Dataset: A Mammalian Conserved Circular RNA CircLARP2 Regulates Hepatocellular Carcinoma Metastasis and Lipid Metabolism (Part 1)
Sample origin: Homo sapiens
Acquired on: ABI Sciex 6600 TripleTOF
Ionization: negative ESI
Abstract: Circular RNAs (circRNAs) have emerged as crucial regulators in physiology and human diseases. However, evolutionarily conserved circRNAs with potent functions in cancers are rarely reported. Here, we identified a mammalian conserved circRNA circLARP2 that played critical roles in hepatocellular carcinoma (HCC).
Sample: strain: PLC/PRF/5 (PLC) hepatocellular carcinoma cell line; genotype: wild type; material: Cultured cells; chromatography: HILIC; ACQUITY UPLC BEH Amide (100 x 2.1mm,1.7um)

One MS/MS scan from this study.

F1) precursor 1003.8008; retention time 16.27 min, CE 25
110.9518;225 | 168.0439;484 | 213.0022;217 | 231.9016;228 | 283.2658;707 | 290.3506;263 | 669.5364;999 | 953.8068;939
Tentative composition C64H107O8-. This scan alone may not settle the call.
